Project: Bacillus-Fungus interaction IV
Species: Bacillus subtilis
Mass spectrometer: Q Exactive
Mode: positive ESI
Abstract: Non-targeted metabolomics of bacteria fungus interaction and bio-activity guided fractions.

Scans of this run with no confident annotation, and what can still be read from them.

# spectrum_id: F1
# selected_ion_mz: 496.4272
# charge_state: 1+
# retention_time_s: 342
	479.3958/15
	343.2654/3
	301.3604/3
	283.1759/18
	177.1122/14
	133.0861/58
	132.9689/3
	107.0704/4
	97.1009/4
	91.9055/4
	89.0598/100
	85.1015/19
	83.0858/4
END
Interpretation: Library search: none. Formula: undetermined. Fragments with one fitting formula: 89.0598 C4H9O2+, 85.1015 C6H13+.

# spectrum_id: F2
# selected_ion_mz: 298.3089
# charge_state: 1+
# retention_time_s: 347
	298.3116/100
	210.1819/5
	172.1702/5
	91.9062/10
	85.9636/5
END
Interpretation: Ion formula probably C19H40NO+. This scan alone may not settle the call.

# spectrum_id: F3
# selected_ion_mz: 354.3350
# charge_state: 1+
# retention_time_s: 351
	354.3357/14 <precursor>
	350.1762/3
	336.3270/10 <C22H42NO+>
	295.2996/28 <C20H39O+>
	294.3158/100 <C20H40N+>
	103.0755/31 <C5H11O2+>
	95.0855/5 <C7H11+>
	91.9072/5
	87.0443/5 <C4H7O2+>
END
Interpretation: Likely formula C22H43NO2 ([M+H]+, ion C22H44NO2+).

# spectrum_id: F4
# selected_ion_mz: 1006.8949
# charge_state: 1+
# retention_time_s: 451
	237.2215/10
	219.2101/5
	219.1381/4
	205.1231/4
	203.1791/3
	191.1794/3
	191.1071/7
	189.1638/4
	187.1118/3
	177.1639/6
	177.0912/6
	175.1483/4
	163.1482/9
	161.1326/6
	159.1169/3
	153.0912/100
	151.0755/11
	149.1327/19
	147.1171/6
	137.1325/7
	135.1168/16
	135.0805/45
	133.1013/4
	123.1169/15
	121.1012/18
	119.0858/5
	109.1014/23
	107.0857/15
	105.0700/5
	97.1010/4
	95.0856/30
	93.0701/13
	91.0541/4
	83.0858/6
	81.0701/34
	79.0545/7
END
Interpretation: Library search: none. Formula: undetermined. Fragments with one fitting formula: 163.1482 C12H19+, 161.1326 C12H17+, 149.1327 C11H17+, 147.1171 C11H15+, 137.1325 C10H17+, 135.1168 C10H15+, 123.1169 C9H15+, 121.1012 C9H13+, 109.1014 C8H13+, 107.0857 C8H11+, 95.0856 C7H11+, 93.0701 C7H9+, 83.0858 C6H11+, 81.0701 C6H9+, 79.0545 C6H7+.
